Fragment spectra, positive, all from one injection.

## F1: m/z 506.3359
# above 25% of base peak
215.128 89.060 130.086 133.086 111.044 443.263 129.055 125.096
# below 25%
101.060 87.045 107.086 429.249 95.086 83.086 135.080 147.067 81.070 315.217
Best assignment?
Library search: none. No formula scored well. By mass alone: 111.044 C6H7O2+, 107.086 C8H11+, 101.060 C5H9O2+, 95.086 C7H11+, 89.060 C4H9O2+, 87.045 C4H7O2+, 83.086 C6H11+, 81.070 C6H9+. Commonly read as 89.060 (polyethylene glycol unit), though other structures fit. RT = 269 s

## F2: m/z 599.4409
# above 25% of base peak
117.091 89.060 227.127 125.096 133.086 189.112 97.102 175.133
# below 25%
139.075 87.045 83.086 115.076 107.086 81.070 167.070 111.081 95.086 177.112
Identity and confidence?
Tentatively PPG (10), CC(O)COC(C)COC(C)COC(C)COC(C)COC(C)COC(C)COC(C)COC(C)COC(C)CO or a related isomer (C30H62O11, [M+H]+). Estimated probability 0.56. RT = 271 s.
Ranked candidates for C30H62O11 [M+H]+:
- PPG (10), CC(O)COC(C)COC(C)COC(C)COC(C)COC(C)COC(C)COC(C)COC(C)COC(C)CO (0.28)
- not listed (0.72)
Fragment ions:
- 227.127 C12H19O4+
- 189.112 C9H17O4+
- 175.133 C9H19O3+
- 167.070 C9H11O3+
- 139.075 C8H11O2+
- 125.096 C8H13O+
- 117.091 C6H13O2+
- 115.076 C6H11O2+
- 111.081 C7H11O+
- 107.086 C8H11+
- 97.102 C7H13+
- 95.086 C7H11+
- 89.060 C4H9O2+
- 87.045 C4H7O2+
- 83.086 C6H11+
- 81.070 C6H9+

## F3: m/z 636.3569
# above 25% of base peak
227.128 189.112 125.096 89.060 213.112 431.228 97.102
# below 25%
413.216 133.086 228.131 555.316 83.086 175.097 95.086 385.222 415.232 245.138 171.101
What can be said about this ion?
Best ion formula, uncertain: C30H54NO13+. RT = 271 s.
Fragment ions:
- 555.316 C29H47O10+ (loss of CH7NO3)
- 431.228 C21H35O9+
- 415.232 C21H35O8+
- 413.216 C21H33O8+
- 385.222 C20H33O7+
- 245.138 C12H21O5+
- 227.128 C12H19O4+
- 213.112 C11H17O4+
- 189.112 C9H17O4+
- 175.097 C8H15O4+
- 171.101 C9H15O3+
- 125.096 C8H13O+
- 97.102 C7H13+
- 95.086 C7H11+
- 89.060 C4H9O2+
- 83.086 C6H11+

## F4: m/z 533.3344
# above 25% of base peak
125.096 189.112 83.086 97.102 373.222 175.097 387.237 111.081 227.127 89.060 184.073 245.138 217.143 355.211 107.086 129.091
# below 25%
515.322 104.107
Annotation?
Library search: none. Formula candidates: C26H50N2O7P+, score 0.12. By mass alone: 111.081 C7H11O+, 107.086 C8H11+, 104.107 C5H14NO+, 97.102 C7H13+, 89.060 C4H9O2+, 83.086 C6H11+. Commonly read as 104.107 (choline), 89.060 (polyethylene glycol unit), though other structures fit. RT = 271 s

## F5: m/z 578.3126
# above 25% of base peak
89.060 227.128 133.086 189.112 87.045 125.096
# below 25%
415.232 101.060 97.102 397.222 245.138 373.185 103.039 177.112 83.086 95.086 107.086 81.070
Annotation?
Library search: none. Formula candidates: C34H44NO7+, score 0.24. By mass alone: 107.086 C8H11+, 103.039 C4H7O3+, 101.060 C5H9O2+, 97.102 C7H13+, 95.086 C7H11+, 89.060 C4H9O2+, 87.045 C4H7O2+, 83.086 C6H11+, 81.070 C6H9+. Commonly read as 89.060 (polyethylene glycol unit), though other structures fit. RT = 271 s

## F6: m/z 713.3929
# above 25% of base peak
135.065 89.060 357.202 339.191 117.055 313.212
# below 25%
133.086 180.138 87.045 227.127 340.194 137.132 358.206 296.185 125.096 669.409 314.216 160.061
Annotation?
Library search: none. No formula scored well. By mass alone: 137.132 C10H17+, 117.055 C5H9O3+, 89.060 C4H9O2+, 87.045 C4H7O2+. Commonly read as 89.060 (polyethylene glycol unit), though other structures fit. RT = 272 s

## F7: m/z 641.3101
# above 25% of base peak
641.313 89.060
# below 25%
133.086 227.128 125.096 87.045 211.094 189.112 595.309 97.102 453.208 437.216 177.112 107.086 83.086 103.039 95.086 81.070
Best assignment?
Ion C30H50NaO13+, likely [M+Na]+ of C30H50O13; structure open. This ion alone may not settle the call. Estimated probability 0.78. RT = 272 s.
Fragment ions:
- 641.313 precursor
- 595.309 C29H48NaO11+ (loss of CH2O2)
- 453.208 C21H34NaO9+
- 227.128 C12H19O4+
- 211.094 C9H16NaO4+
- 189.112 C9H17O4+
- 125.096 C8H13O+
- 107.086 C8H11+
- 103.039 C4H7O3+
- 97.102 C7H13+
- 95.086 C7H11+
- 89.060 C4H9O2+
- 87.045 C4H7O2+
- 83.086 C6H11+
- 81.070 C6H9+

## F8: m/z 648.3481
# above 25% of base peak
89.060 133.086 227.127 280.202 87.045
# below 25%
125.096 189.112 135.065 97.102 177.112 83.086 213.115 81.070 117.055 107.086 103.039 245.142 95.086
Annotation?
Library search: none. No formula scored well. By mass alone: 117.055 C5H9O3+, 107.086 C8H11+, 103.039 C4H7O3+, 97.102 C7H13+, 95.086 C7H11+, 89.060 C4H9O2+, 87.045 C4H7O2+, 83.086 C6H11+, 81.070 C6H9+. Commonly read as 89.060 (polyethylene glycol unit), though other structures fit. RT = 272 s

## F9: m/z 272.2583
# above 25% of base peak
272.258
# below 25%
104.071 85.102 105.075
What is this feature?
[M+H]+ of C16H33NO2; probably 2-(Dodecyldimethylammonio)acetate, CCCCCCCCCCCC[N+](C)(C)CC(=O)[O-] or a near isomer. Estimated probability 0.79. RT = 273 s.
Ranked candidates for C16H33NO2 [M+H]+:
- 2-(Dodecyldimethylammonio)acetate, CCCCCCCCCCCC[N+](C)(C)CC(=O)[O-] (0.79)
- not listed (0.21)
Fragment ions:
- 272.258 precursor
- 104.071 C4H10NO2+
- 85.102 C6H13+

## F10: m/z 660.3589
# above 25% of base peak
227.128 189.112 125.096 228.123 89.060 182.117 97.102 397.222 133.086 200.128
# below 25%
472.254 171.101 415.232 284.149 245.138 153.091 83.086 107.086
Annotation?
Ion C32H54NO13+, likely [M+H]+ of C32H53NO13; structure open. Estimated probability 0.80. RT = 273 s.
Fragment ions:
- 472.254 C23H38NO9+
- 415.232 C21H35O8+
- 397.222 C21H33O7+
- 284.149 C14H22NO5+
- 245.138 C12H21O5+
- 228.123 C11H18NO4+
- 227.128 C12H19O4+
- 200.128 C10H18NO3+
- 189.112 C9H17O4+
- 182.117 C10H16NO2+
- 171.101 C9H15O3+
- 153.091 C9H13O2+
- 125.096 C8H13O+
- 107.086 C8H11+
- 97.102 C7H13+
- 89.060 C4H9O2+
- 83.086 C6H11+

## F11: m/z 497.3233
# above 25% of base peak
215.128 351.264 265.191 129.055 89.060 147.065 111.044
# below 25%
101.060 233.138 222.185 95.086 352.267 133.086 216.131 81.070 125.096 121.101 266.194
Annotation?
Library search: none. No formula scored well. By mass alone: 121.101 C9H13+, 111.044 C6H7O2+, 101.060 C5H9O2+, 95.086 C7H11+, 89.060 C4H9O2+, 81.070 C6H9+. Commonly read as 89.060 (polyethylene glycol unit), though other structures fit. RT = 273 s

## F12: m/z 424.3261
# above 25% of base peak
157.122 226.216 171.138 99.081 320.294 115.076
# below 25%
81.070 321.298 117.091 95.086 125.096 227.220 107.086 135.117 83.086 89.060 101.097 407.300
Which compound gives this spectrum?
Best ion formula, uncertain: C21H46NO7+. Estimated probability 0.71. RT = 274 s.
Fragment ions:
- 407.300 C21H43O7+ (loss of NH3)
- 226.216 C14H28NO+
- 171.138 C10H19O2+
- 157.122 C9H17O2+
- 135.117 C10H15+
- 125.096 C8H13O+
- 117.091 C6H13O2+
- 115.076 C6H11O2+
- 107.086 C8H11+
- 101.097 C6H13O+
- 99.081 C6H11O+
- 95.086 C7H11+
- 89.060 C4H9O2+
- 83.086 C6H11+
- 81.070 C6H9+

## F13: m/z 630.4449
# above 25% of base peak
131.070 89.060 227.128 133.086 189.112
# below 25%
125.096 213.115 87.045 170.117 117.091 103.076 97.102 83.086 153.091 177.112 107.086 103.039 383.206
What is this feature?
Ion C30H64NO12+, likely [M+NH4]+ of C30H60O12; structure open. This scan alone may not settle the call. Estimated probability 0.80. RT = 274 s.
Ranked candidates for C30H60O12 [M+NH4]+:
- CC(O)COC(C)COC(C)COC(C)COC(C)COC(C)COC(C)COC(C)COC(C)COC(C)C(=O)O (in silico) (0.07)
- CC(O)COC(C)COC(C)COC(C)COC(C)COC(C)COC(C)COC(C)COC(C)COCCC(=O)O (0.05)
- not listed (0.88)
Fragment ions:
- 227.128 C12H19O4+
- 213.115 C14H15NO+•
- 189.112 C9H17O4+
- 170.117 C9H16NO2+
- 153.091 C9H13O2+
- 131.070 C6H11O3+
- 125.096 C8H13O+
- 117.091 C6H13O2+
- 107.086 C8H11+
- 103.076 C5H11O2+
- 103.039 C4H7O3+
- 97.102 C7H13+
- 89.060 C4H9O2+
- 87.045 C4H7O2+
- 83.086 C6H11+

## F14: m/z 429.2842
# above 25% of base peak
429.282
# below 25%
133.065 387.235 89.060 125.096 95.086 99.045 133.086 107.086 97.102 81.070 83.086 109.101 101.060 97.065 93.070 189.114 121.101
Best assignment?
Ion C21H42NaO7+, likely [M+Na]+ of C21H42O7; structure open. This ion alone may not settle the call. Estimated probability 0.76. RT = 275 s.
Fragment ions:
- 429.282 precursor
- 387.235 C18H36NaO7+ (loss of C3H6)
- 133.065 C9H9O+
- 125.096 C8H13O+
- 121.101 C9H13+
- 109.101 C8H13+
- 107.086 C8H11+
- 101.060 C5H9O2+
- 99.045 C5H7O2+
- 97.102 C7H13+
- 97.065 C6H9O+
- 95.086 C7H11+
- 93.070 C7H9+
- 89.060 C4H9O2+
- 83.086 C6H11+
- 81.070 C6H9+

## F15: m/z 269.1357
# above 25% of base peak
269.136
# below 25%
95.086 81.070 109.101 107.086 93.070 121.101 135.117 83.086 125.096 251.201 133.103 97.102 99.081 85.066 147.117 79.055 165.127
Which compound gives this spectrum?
Best ion formula, uncertain: C12H22NaO5+. Estimated probability 0.56. RT = 275 s.
Fragment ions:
- 269.136 precursor
- 165.127 C11H17O+
- 147.117 C11H15+
- 135.117 C10H15+
- 125.096 C8H13O+
- 121.101 C9H13+
- 109.101 C8H13+
- 107.086 C8H11+
- 99.081 C6H11O+
- 97.102 C7H13+
- 95.086 C7H11+
- 93.070 C7H9+
- 83.086 C6H11+
- 81.070 C6H9+
- 79.055 C6H7+

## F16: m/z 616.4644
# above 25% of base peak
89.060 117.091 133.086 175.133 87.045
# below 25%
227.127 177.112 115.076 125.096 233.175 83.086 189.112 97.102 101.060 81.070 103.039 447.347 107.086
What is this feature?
Tentatively PPG (10), CC(O)COC(C)COC(C)COC(C)COC(C)COC(C)COC(C)COC(C)COC(C)COC(C)CO or a related isomer (C30H62O11, [M+NH4]+). Estimated probability 0.51. RT = 276 s.
Ranked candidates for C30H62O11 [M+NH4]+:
- PPG (10), CC(O)COC(C)COC(C)COC(C)COC(C)COC(C)COC(C)COC(C)COC(C)COC(C)CO (0.18)
- not listed (0.82)
Fragment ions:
- 233.175 C12H25O4+
- 227.127 C12H19O4+
- 189.112 C9H17O4+
- 175.133 C9H19O3+
- 125.096 C8H13O+
- 117.091 C6H13O2+
- 115.076 C6H11O2+
- 107.086 C8H11+
- 103.039 C4H7O3+
- 101.060 C5H9O2+
- 97.102 C7H13+
- 89.060 C4H9O2+
- 87.045 C4H7O2+
- 83.086 C6H11+
- 81.070 C6H9+

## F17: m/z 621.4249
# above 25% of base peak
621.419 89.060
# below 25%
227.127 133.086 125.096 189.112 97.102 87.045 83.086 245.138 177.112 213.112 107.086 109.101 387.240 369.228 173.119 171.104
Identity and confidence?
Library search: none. No formula scored well. By mass alone: 109.101 C8H13+, 107.086 C8H11+, 97.102 C7H13+, 89.060 C4H9O2+, 87.045 C4H7O2+, 83.086 C6H11+. Commonly read as 89.060 (polyethylene glycol unit), though other structures fit. RT = 276 s

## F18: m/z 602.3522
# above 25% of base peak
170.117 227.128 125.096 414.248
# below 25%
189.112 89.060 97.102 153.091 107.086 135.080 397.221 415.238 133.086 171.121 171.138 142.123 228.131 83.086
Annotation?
Best ion formula, uncertain: C30H52NO11+. Estimated probability 0.67. RT = 276 s.
Fragment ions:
- 414.248 C21H36NO7+
- 397.221 C21H33O7+
- 227.128 C12H19O4+
- 189.112 C9H17O4+
- 171.138 C10H19O2+
- 170.117 C9H16NO2+
- 153.091 C9H13O2+
- 142.123 C8H16NO+
- 135.080 C9H11O+
- 125.096 C8H13O+
- 107.086 C8H11+
- 97.102 C7H13+
- 89.060 C4H9O2+
- 83.086 C6H11+

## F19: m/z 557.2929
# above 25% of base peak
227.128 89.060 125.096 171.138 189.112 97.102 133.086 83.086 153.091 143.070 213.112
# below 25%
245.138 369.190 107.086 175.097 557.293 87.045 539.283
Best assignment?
Best ion formula, uncertain: C28H45O11+. This ion alone may not settle the call. Estimated probability 0.54. RT = 277 s.
Fragment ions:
- 557.293 precursor
- 369.190 C19H29O7+
- 245.138 C12H21O5+
- 227.128 C12H19O4+
- 213.112 C11H17O4+
- 189.112 C9H17O4+
- 175.097 C8H15O4+
- 171.138 C10H19O2+
- 153.091 C9H13O2+
- 143.070 C7H11O3+
- 125.096 C8H13O+
- 107.086 C8H11+
- 97.102 C7H13+
- 89.060 C4H9O2+
- 87.045 C4H7O2+
- 83.086 C6H11+

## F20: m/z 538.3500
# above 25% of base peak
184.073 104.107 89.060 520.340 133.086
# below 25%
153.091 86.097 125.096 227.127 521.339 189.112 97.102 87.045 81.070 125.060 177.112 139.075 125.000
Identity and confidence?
A weak lead: LPC 18:1;O, C26H52NO8P, [M+H]+. Estimated probability 0.56. RT = 277 s.
Fragment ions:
- 520.340 C26H51NO7P+ (loss of H2O)
- 227.127 C12H19O4+
- 189.112 C9H17O4+
- 184.073 C5H15NO4P+
- 153.091 C9H13O2+
- 139.075 C8H11O2+
- 125.096 C8H13O+
- 125.060 C7H9O2+
- 125.000 C2H6O4P+
- 104.107 C5H14NO+
- 97.102 C7H13+
- 89.060 C4H9O2+
- 87.045 C4H7O2+
- 86.097 C5H12N+
- 81.070 C6H9+

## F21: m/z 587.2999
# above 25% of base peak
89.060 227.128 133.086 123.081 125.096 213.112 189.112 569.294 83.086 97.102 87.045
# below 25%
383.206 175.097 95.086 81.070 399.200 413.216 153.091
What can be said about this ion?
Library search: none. No formula scored well. By mass alone: 97.102 C7H13+, 95.086 C7H11+, 89.060 C4H9O2+, 87.045 C4H7O2+, 83.086 C6H11+, 81.070 C6H9+. Commonly read as 89.060 (polyethylene glycol unit), though other structures fit. RT = 278 s

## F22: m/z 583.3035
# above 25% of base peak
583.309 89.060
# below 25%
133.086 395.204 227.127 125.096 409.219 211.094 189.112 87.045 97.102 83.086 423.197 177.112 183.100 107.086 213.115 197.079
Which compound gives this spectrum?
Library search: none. No formula scored well. By mass alone: 107.086 C8H11+, 97.102 C7H13+, 89.060 C4H9O2+, 87.045 C4H7O2+, 83.086 C6H11+. Commonly read as 89.060 (polyethylene glycol unit), though other structures fit. RT = 278 s

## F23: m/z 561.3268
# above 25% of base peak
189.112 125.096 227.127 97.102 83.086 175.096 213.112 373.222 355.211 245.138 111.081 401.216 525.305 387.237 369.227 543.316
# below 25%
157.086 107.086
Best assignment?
Best ion formula, uncertain: C28H49O11+. RT = 278 s.
Fragment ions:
- 543.316 C28H47O10+ (loss of H2O)
- 525.305 C28H45O9+ (loss of 2 H2O)
- 401.216 C20H33O8+
- 387.237 C20H35O7+
- 373.222 C19H33O7+
- 369.227 C20H33O6+
- 355.211 C19H31O6+
- 245.138 C12H21O5+
- 227.127 C12H19O4+
- 213.112 C11H17O4+
- 189.112 C9H17O4+
- 175.096 C8H15O4+
- 157.086 C8H13O3+
- 125.096 C8H13O+
- 111.081 C7H11O+
- 107.086 C8H11+
- 97.102 C7H13+
- 83.086 C6H11+

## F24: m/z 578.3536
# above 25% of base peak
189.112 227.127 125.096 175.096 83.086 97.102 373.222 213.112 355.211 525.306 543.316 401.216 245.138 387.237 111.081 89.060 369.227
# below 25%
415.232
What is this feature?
Best ion formula, uncertain: C28H52NO11+. RT = 279 s.
Fragment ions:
- 543.316 C28H47O10+ (loss of H2O + NH3)
- 525.306 C28H45O9+ (loss of 2 H2O + NH3)
- 415.232 C21H35O8+
- 401.216 C20H33O8+
- 387.237 C20H35O7+
- 373.222 C19H33O7+
- 369.227 C20H33O6+
- 355.211 C19H31O6+
- 245.138 C12H21O5+
- 227.127 C12H19O4+
- 213.112 C11H17O4+
- 189.112 C9H17O4+
- 175.096 C8H15O4+
- 125.096 C8H13O+
- 111.081 C7H11O+
- 97.102 C7H13+
- 89.060 C4H9O2+
- 83.086 C6H11+

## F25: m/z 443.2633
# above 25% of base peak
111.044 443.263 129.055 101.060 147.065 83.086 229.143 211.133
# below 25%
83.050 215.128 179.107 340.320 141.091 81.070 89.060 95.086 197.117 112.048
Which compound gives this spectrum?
Ion C23H39O8+, likely [M+H]+ of C23H38O8; structure open. Estimated probability 0.86. RT = 279 s.
Ranked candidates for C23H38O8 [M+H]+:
- CC1(C)COC(=O)CCCCC(=O)OCCCCCCOC(=O)CCCCC(=O)OC1 (0.15)
- CC1(C)CCOC(=O)CCCCC(=O)OCC(C)(C)COC(=O)CCCCC(=O)OC1 (in silico) (0.11)
- not listed (0.74)
Fragment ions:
- 443.263 precursor
- 229.143 C12H21O4+
- 215.128 C11H19O4+
- 211.133 C12H19O3+
- 197.117 C11H17O3+
- 179.107 C11H15O2+
- 147.065 C6H11O4+
- 141.091 C8H13O2+
- 129.055 C6H9O3+
- 111.044 C6H7O2+
- 101.060 C5H9O2+
- 95.086 C7H11+
- 89.060 C4H9O2+
- 83.086 C6H11+
- 83.050 C5H7O+
- 81.070 C6H9+

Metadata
Source given for the study: environmental samples
Instrument: Q Exactive
Preparation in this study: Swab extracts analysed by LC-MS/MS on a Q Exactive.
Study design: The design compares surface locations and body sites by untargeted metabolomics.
Material: car surface swab
Data set: MS Human habitat Group 3
Repository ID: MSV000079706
